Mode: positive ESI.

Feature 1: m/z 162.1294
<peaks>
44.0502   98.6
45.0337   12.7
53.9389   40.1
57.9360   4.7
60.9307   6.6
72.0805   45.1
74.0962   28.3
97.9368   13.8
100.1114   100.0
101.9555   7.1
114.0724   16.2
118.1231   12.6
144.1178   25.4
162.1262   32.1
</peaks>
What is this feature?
Mass differences fit H2O to 144.1178. Fragments with one fitting formula: 100.1114 C6H14N+, 74.0962 C4H12N+, 72.0805 C4H10N+. No confident formula. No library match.

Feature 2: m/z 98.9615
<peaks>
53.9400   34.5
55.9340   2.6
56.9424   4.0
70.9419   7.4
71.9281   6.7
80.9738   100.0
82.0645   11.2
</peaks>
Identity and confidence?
Reads as inorganic or metal-containing ion. Confidence 0.80.

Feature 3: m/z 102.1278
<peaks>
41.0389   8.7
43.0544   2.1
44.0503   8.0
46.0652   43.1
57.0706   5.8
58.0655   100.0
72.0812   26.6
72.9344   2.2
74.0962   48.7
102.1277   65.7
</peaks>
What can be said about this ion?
[M+H]+ of C6H15N, probably Triethylamine, CCN(CC)CC. Likely class: Organonitrogen compounds. Confidence 0.80.
Peak formulas, by exact mass: 41.0389 = C3H5+ (C3H11N lost); 44.0503 = C2H6N+ (C4H10 lost); 46.0652 = C2H8N+ (C4H8 lost); 57.0706 = C4H9+ (C2H7N lost); 58.0655 = C3H8N+ (C3H8 lost); 72.0812 = C4H10N+ (C2H6 lost); 74.0962 = C4H12N+ (C2H4 lost); 102.1277 = C6H16N+ precursor
Structure candidates for C6H15N [M+H]+, most likely first: Triethylamine, CCN(CC)CC 80%; none of these 20%

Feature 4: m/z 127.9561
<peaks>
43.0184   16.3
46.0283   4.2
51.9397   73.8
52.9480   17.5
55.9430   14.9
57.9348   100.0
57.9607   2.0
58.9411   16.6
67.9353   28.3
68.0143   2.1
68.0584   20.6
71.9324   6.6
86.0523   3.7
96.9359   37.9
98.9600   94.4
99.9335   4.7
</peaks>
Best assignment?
Reads as inorganic or metal-containing ion. Confidence 0.80.

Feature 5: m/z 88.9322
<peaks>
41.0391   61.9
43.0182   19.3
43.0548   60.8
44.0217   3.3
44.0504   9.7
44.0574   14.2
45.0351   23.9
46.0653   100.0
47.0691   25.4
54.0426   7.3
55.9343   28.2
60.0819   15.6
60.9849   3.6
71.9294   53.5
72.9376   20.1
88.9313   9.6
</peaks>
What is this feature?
Reads as iron adduct ion (FeHO2+). Confidence 0.97.

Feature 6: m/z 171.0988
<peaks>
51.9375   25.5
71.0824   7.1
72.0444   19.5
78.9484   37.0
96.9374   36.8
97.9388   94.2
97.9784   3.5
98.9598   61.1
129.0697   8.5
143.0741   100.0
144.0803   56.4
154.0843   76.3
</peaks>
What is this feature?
No confident formula. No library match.

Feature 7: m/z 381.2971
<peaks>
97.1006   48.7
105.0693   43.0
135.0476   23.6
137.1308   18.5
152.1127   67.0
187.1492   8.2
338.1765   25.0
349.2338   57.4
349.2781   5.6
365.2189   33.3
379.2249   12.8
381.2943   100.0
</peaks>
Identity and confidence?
Fragments with one fitting formula: 105.0693 C8H9+, 97.1006 C7H13+. No confident formula. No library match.

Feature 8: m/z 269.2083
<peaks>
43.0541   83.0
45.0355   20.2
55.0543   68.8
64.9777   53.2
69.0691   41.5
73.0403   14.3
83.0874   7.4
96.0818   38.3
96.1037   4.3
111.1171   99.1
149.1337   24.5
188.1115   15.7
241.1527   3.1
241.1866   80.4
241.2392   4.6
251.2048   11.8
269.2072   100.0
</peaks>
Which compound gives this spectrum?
Fragments with one fitting formula: 69.0691 C5H9+, 55.0543 C4H7+, 43.0541 C3H7+. No confident formula. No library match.

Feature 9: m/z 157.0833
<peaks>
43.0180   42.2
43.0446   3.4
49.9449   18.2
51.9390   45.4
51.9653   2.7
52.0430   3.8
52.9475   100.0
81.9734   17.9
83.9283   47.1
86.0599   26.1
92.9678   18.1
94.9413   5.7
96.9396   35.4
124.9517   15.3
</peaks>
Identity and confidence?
Reads as inorganic or metal-containing ion. Confidence 0.80.

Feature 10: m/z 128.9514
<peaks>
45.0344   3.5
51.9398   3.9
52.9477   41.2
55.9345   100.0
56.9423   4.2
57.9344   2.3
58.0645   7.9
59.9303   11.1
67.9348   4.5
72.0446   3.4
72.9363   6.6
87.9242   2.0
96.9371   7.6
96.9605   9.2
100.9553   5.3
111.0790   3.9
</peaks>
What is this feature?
Reads as inorganic or metal-containing ion. Confidence 0.80.

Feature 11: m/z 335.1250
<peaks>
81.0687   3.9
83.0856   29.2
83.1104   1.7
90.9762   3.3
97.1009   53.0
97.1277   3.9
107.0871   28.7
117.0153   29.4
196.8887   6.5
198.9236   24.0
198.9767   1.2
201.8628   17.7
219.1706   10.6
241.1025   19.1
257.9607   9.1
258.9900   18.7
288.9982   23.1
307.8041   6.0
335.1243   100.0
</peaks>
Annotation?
Fragments with one fitting formula: 97.1009 C7H13+, 83.0856 C6H11+. No confident formula. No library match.

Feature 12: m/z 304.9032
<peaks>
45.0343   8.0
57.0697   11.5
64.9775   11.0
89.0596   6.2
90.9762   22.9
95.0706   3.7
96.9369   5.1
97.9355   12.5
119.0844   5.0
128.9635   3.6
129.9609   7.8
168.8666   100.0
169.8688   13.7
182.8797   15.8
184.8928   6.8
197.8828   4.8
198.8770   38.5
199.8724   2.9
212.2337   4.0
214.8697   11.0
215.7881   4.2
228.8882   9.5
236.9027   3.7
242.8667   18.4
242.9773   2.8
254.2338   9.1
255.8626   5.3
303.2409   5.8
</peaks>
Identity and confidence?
Fragments with one fitting formula: 89.0596 C4H9O2+, 57.0697 C4H9+. No confident formula. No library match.

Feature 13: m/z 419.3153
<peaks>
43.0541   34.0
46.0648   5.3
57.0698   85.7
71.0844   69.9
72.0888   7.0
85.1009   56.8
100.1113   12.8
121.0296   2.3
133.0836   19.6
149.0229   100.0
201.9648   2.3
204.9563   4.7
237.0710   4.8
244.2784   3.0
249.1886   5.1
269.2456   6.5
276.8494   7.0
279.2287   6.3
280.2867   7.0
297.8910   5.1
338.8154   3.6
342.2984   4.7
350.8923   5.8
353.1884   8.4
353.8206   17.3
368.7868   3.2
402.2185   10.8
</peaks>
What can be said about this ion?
Ion formula probably C26H43O4+. This spectrum alone may not be enough to confirm it. Confidence 0.75.
Peak formulas, by exact mass: 43.0541 = C3H7+; 57.0698 = C4H9+; 71.0844 = C5H11+; 85.1009 = C6H13+; 149.0229 = C8H5O3+

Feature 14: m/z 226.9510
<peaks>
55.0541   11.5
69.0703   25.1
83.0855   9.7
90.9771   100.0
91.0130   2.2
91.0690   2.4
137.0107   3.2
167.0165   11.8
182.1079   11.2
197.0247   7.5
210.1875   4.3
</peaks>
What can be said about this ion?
No confident formula. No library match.

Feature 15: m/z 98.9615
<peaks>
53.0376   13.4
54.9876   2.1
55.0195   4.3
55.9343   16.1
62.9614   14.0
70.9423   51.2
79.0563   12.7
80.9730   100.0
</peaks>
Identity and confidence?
Reads as inorganic or metal-containing ion. Confidence 0.80.

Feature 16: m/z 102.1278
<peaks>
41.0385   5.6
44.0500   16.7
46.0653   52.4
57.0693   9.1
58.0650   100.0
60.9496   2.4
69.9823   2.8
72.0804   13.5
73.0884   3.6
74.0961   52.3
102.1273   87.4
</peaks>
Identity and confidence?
[M+H]+ of C6H15N, probably Triethylamine, CCN(CC)CC. Likely class: Organonitrogen compounds. Confidence 0.80.
Peak formulas, by exact mass: 41.0385 = C3H5+ (C3H11N lost); 44.0500 = C2H6N+ (C4H10 lost); 46.0653 = C2H8N+ (C4H8 lost); 57.0693 = C4H9+ (C2H7N lost); 58.0650 = C3H8N+ (C3H8 lost); 72.0804 = C4H10N+ (C2H6 lost); 74.0961 = C4H12N+ (C2H4 lost); 102.1273 = C6H16N+ precursor
Structure candidates for C6H15N [M+H]+, most likely first: Triethylamine, CCN(CC)CC 80%; none of these 20%

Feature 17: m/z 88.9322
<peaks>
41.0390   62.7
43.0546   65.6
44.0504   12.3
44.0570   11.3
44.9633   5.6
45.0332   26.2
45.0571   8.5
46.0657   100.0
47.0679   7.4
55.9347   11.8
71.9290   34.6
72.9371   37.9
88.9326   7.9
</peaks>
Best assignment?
Reads as iron adduct ion (FeHO2+). Confidence 0.97.

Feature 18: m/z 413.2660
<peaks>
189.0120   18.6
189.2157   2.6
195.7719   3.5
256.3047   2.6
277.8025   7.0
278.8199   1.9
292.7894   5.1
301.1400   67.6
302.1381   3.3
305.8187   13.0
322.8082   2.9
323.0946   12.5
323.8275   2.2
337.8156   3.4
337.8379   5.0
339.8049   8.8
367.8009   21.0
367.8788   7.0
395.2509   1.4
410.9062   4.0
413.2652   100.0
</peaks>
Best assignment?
Tentatively Diisooctyl phthalate, CC(C)CCCCCOC(=O)c1ccccc1C(=O)OCCCCCC(C)C or a related isomer (C24H38O4, [M+Na]+).

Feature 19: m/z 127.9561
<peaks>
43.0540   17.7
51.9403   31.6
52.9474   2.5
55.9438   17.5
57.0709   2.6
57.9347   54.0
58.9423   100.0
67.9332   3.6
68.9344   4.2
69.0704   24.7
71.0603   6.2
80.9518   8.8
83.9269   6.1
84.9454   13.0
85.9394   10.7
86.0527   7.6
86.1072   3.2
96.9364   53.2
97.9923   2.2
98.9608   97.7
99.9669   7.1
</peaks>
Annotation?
Reads as inorganic or metal-containing ion. Confidence 0.80.

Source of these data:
Organism or sample type: Homo sapiens
Mass spectrometer: 6545 Q-TOF LC/MS
Dataset: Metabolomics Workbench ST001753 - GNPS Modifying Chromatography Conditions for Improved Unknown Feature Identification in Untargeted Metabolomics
